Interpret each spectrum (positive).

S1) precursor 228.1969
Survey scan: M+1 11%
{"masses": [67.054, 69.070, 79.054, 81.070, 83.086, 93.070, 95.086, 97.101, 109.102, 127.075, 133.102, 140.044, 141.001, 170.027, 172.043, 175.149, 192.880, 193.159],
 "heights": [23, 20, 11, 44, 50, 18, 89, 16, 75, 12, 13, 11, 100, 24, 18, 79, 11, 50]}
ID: Mass differences fit H2O + NH3 to 193.159. Composition C13H26NO2+; not identified further. Estimated probability 1.00. Retention time: 12.0 min. CE 30.

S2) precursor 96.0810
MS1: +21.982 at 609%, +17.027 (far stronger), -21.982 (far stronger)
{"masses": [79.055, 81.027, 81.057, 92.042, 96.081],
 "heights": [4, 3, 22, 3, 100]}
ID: Mass differences fit NH3 to 79.055. Ion C6H10N+, likely [M+H]+ of C6H9N; structure open. Estimated probability 0.77. Retention time: 12.3 min. CE 30.
Chance of each structure for C6H9N [M+H]+: 0.37 2,5-Dimethyl-1H-pyrrole, Cc1ccc(C)[nH]1; 0.63 something else

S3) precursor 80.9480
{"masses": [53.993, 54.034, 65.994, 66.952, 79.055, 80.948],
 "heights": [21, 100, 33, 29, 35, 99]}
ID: Not annotated. Retention time: 14.4 min. CE 30.

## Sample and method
Mass spectrometer: Thermo Q Exactive Plus Orbitrap
Sample: method: HILIC, positive mode; run type: pooled QC; material: Jejunum
Dataset: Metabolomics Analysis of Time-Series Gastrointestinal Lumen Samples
